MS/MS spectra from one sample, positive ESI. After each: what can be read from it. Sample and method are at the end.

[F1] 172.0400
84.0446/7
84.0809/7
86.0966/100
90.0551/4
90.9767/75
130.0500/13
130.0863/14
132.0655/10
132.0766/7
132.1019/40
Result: Ion formula C5H11NNaO2S+; adduct and structure open. Another ion of the same compound would help confirm this. Much of the strong signal is not assigned to this ion. tR 18 s.

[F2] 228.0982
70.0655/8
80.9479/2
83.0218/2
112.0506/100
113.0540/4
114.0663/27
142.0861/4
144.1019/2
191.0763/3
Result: Tentatively Deoxycytidine, N=c1ccn(C2CC(O)C(CO)O2)c(O)n1 or a related isomer (C9H13N3O4, [M+H]+). tR 18 s.
Peaks: 70.0655 C4H8N+; 112.0506 C4H6N3O+; 114.0663 C4H8N3O+; 142.0861 C7H12NO2+ (loss of C2H2N2O2)
Candidates for C9H13N3O4 [M+H]+, with the chance of each: Deoxycytidine, N=c1ccn(C2CC(O)C(CO)O2)c(O)n1, p=37%; not listed, p=63%

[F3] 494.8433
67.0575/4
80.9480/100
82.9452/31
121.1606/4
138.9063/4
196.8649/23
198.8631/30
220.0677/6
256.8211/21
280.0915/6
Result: Reads as inorganic or metal-containing ion. tR 19 s.

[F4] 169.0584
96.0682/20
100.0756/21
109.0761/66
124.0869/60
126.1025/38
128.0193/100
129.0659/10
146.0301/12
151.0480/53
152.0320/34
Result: Likely Glutamine, NC(=O)CCC(N)C(=O)O (C5H10N2O3, [M+Na]+). Likely class: Carboxylic acids and derivatives. This scan alone may not settle the call. tR 19 s.
Peaks: 100.0756 C5H10NO+ (loss of NNaO2); 129.0659 C5H9N2O2+ (loss of HNaO); 151.0480 C5H8N2NaO2+ (loss of H2O); 152.0320 C5H7NNaO3+ (loss of NH3)
Candidates for C5H10N2O3 [M+Na]+, with the chance of each: Glutamine, NC(=O)CCC(N)C(=O)O, p=87%; not listed, p=13%

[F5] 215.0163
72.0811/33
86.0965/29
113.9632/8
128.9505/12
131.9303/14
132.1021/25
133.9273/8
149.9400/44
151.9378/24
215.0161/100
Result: Unassigned. tR 22 s.

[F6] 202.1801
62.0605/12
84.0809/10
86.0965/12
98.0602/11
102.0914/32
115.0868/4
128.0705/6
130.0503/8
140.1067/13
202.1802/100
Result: C11H24NO2+; most likely C11H23NO2 as [M+H]+. No structure assigned. tR 22 s.
Peaks: 62.0605 C2H8NO+; 84.0809 C5H10N+; 86.0965 C5H12N+; 98.0602 C5H8NO+; 102.0914 C5H12NO+; 140.1067 C8H14NO+ (loss of C3H10O); 202.1802 C11H24NO2+ (precursor)
Candidates for C11H23NO2 [M+H]+, with the chance of each: 4-Hydroxy-1-(2-hydroxyethyl)-2,2,6,6-tetramethylpiperidine, CC1(C)CC(O)CC(C)(C)N1CCO, p=31%; not listed, p=69%

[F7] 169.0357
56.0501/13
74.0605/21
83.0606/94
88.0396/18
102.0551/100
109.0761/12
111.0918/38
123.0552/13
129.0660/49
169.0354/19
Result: Tentative composition C5H5N4O3+. This scan alone may not settle the call. Much of the strong signal is not assigned to this ion. tR 22 s.

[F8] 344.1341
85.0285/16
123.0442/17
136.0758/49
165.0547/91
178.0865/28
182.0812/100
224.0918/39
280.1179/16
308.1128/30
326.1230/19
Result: Tentatively O=C(O)C(Cc1ccc(O)cc1)NC1OC(CO)C(O)C(O)C1O or a related isomer (C15H21NO8, [M+H]+). Likely class: Carboxylic acids and derivatives. tR 24 s.
Peaks: 85.0285 C4H5O2+; 123.0442 C7H7O2+; 136.0758 C8H10NO+; 165.0547 C9H9O3+; 178.0865 C10H12NO2+; 182.0812 C9H12NO3+; 224.0918 C11H14NO4+; 280.1179 C14H18NO5+ (loss of CH2O2 + H2O); 308.1128 C15H18NO6+ (loss of 2 H2O); 326.1230 C15H20NO7+ (loss of H2O)
Candidates for C15H21NO8 [M+H]+, with the chance of each: O=C(O)C(Cc1ccc(O)cc1)NC1OC(CO)C(O)C(O)C1O, p=38%; O=C(O)C(Cc1ccc(O)cc1)NC1(CO)OC(CO)C(O)C1O, p=5%; N-Fructosyl tyrosine, O=C(O)C(Cc1ccc(O)cc1)NCC1(O)OC(CO)C(O)C1O, p=4%; NC(Cc1ccc(O)cc1)C(=O)OCC1OC(O)C(O)C(O)C1O, p=4%; not listed, p=49%

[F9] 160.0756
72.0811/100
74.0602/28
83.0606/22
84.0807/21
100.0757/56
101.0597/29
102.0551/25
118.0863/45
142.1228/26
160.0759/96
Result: Ion formula C10H10NO+; adduct and structure open. Another ion of the same compound would help confirm this. tR 26 s.

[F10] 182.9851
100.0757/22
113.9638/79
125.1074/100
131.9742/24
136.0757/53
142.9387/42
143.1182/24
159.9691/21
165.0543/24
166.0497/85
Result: Reads as inorganic or metal-containing ion. This scan alone may not settle the call. tR 26 s.

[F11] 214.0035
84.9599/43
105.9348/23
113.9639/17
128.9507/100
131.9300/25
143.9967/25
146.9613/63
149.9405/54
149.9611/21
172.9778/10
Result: Reads as inorganic or metal-containing ion. tR 27 s.

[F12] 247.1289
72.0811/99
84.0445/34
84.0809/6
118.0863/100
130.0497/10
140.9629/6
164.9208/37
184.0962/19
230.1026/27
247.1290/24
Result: Tentatively gamma-glutamylvaline, CC(C)C(NC(=O)CCC(N)C(=O)O)C(=O)O (C10H18N2O5, [M+H]+). Likely class: Carboxylic acids and derivatives. tR 27 s.
Peaks: 72.0811 C4H10N+; 84.0445 C4H6NO+; 84.0809 C5H10N+; 118.0863 C5H12NO2+; 130.0497 C5H8NO3+; 184.0962 C9H14NO3+ (loss of CH5NO2); 230.1026 C10H16NO5+ (loss of NH3); 247.1290 C10H19N2O5+ (precursor)
Candidates for C10H18N2O5 [M+H]+, with the chance of each: gamma-glutamylvaline, CC(C)C(NC(=O)CCC(N)C(=O)O)C(=O)O, p=69%; 2-amino-5-[[(1S)-1-carboxybutyl]amino]-5-oxopentanoic acid, CCCC(NC(=O)CCC(N)C(=O)O)C(=O)O, p=4%; not listed, p=27%

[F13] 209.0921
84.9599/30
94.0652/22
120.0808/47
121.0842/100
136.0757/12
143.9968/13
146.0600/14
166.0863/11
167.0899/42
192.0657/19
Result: Tentative composition C10H13N2O3+. This scan alone may not settle the call. Much of the strong signal is not assigned to this ion. tR 29 s.

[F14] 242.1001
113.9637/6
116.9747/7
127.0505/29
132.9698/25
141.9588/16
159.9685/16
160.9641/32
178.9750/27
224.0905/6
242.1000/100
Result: Ion formula C9H17NNaO5+; adduct and structure open. tR 33 s.

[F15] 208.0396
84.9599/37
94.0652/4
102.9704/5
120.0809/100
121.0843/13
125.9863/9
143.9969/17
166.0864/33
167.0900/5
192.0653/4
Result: Reads as calcium adduct ion (CaC7H10N3O2+). This scan alone may not settle the call. tR 34 s.

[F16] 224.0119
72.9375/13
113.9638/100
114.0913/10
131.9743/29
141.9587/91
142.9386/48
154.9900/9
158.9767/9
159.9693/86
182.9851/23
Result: Reads as inorganic or metal-containing ion. tR 35 s.

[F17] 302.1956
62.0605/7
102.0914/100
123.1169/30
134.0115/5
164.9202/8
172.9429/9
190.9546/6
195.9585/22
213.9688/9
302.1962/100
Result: Tentatively CC1(C)CC(OC(=O)CCC(=O)O)CC(C)(C)N1CCO (C15H27NO5, [M+H]+). tR 38 s.
Peaks: 62.0605 C2H8NO+; 102.0914 C5H12NO+; 123.1169 C9H15+; 302.1962 C15H28NO5+ (precursor)
Candidates for C15H27NO5 [M+H]+, with the chance of each: CC1(C)CC(OC(=O)CCC(=O)O)CC(C)(C)N1CCO, p=68%; not listed, p=32%

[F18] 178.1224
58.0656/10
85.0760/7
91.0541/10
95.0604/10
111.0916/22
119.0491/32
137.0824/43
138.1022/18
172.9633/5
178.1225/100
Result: Ion formula C11H16NO+; adduct and structure open. tR 40 s.

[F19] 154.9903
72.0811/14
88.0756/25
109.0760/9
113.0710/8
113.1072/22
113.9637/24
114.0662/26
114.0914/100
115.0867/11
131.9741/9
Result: Reads as iron adduct ion (FeC4H7N2O+). This scan alone may not settle the call. tR 41 s.

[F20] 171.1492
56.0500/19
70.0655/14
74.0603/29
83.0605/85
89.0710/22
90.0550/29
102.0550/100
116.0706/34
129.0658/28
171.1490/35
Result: Tentative composition C9H19N2O+. This spectrum alone may not be enough to confirm it. tR 42 s.
Peaks: 56.0500 C3H6N+; 70.0655 C4H8N+; 74.0603 C3H8NO+ (loss of C6H11N); 83.0605 C4H7N2+ (loss of C5H12O); 89.0710 C3H9N2O+ (loss of C6H10); 171.1490 C9H19N2O+ (precursor)

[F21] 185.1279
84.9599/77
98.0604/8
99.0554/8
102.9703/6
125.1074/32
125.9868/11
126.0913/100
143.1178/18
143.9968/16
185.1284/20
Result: C9H17N2O2+; most likely C9H16N2O2 as [M+H]+. No structure assigned. tR 45 s.
Peaks: 98.0604 C5H8NO+ (loss of C4H9NO); 99.0554 C4H7N2O+ (loss of C5H10O); 125.1074 C7H13N2+ (loss of C2H4O2); 126.0913 C7H12NO+ (loss of C2H5NO); 143.1178 C7H15N2O+ (loss of C2H2O); 185.1284 C9H17N2O2+ (precursor)
Candidates for C9H16N2O2 [M+H]+, with the chance of each: N-[3-(2-oxopyrrolidin-1-yl)propyl]acetamide, CC(=O)NCCCN1CCCC1=O, p=31%; not listed, p=69%

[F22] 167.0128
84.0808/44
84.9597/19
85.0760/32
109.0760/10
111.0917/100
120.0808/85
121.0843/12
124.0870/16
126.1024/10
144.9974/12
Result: Unknown. tR 47 s.

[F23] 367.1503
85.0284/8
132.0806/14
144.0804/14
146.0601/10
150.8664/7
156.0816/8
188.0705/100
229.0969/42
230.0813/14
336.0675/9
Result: Tentatively 1-beta-D-Glucopyranosyl-L-tryptophan, NC(Cc1cn(C2OC(CO)C(O)C(O)C2O)c2ccccc12)C(=O)O or a related isomer (C17H22N2O7, [M+H]+). tR 48 s.
Peaks: 85.0284 C4H5O2+; 132.0806 C9H10N+; 144.0804 C10H10N+; 146.0601 C9H8NO+; 156.0816 C11H10N+; 188.0705 C11H10NO2+; 229.0969 C13H13N2O2+; 230.0813 C13H12NO3+
Candidates for C17H22N2O7 [M+H]+, with the chance of each: Tryptophan 2-C-mannoside, NC(Cc1c(C2OC(CO)C(O)C(O)C2O)[nH]c2ccccc12)C(=O)O, p=11%; 1-beta-D-Glucopyranosyl-L-tryptophan, NC(Cc1cn(C2OC(CO)C(O)C(O)C2O)c2ccccc12)C(=O)O, p=6%; not listed, p=83%

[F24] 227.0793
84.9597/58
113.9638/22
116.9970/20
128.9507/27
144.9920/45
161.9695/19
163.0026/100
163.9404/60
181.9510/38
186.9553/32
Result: Tentative composition C11H12N2NaO2+. Another ion of the same compound would help confirm this. Much of the strong signal is not assigned to this ion. tR 51 s.

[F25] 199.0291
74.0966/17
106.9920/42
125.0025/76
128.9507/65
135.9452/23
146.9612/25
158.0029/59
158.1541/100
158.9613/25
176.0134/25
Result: Reads as iron adduct ion (FeC7H13NO2+). tR 51 s.

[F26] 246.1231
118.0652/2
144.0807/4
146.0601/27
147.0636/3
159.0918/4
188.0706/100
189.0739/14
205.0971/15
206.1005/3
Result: C13H16N3O2+; most likely C13H15N3O2 as [M+H]+. No structure assigned. Likely class: Carboxylic acids and derivatives. tR 52 s.
Peaks: 144.0807 C10H10N+; 146.0601 C9H8NO+; 159.0918 C10H11N2+ (loss of C3H5NO2); 188.0706 C11H10NO2+ (loss of C2H6N2); 205.0971 C11H13N2O2+ (loss of C2H3N)
Candidates for C13H15N3O2 [M+H]+, with the chance of each: C=C(N)NC(Cc1c[nH]c2ccccc12)C(=O)O (in silico), p=14%; not listed, p=86%

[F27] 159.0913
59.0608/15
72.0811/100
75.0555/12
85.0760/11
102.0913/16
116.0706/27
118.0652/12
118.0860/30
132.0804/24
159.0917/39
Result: Tentative composition C10H11N2+. tR 53 s.

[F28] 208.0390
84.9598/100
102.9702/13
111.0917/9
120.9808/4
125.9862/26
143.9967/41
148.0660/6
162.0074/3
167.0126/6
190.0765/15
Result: Reads as calcium adduct ion (CaC7H10N3O2+). tR 54 s.

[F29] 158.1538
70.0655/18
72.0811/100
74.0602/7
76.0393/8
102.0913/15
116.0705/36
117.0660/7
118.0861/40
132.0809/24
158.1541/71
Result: C9H20NO+; most likely C9H19NO as [M+H]+. No structure assigned. tR 57 s.
Peaks: 70.0655 C4H8N+ (loss of C5H12O); 72.0811 C4H10N+ (loss of C5H10O); 74.0602 C3H8NO+ (loss of C6H12); 102.0913 C5H12NO+ (loss of C4H8); 158.1541 C9H20NO+ (precursor)

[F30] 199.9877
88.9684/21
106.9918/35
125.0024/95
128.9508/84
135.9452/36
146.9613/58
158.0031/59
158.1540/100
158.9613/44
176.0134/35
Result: Reads as iron adduct ion (FeC5H8N2O3+). tR 58 s.

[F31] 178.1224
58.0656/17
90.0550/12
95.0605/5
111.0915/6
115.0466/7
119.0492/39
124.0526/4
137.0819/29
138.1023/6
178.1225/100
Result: Ion formula C11H16NO+; adduct and structure open. tR 60 s.

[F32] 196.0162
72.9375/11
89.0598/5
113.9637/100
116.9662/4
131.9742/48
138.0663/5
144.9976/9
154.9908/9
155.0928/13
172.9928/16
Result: Reads as inorganic or metal-containing ion. tR 61 s.

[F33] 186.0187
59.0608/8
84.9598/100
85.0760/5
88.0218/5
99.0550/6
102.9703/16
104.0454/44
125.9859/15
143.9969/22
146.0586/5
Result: No annotation. tR 66 s.

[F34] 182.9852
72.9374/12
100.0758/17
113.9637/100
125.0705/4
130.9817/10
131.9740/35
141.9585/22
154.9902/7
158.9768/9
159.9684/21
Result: Reads as inorganic or metal-containing ion. tR 67 s.

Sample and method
Sample origin: Rattus norvegicus
Instrument: Q Exactive
Preparation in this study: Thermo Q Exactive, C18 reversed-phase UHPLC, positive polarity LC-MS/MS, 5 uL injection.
Run details: method: C18 RP-UHPLC, Q Exactive, positive mode; material: plasma
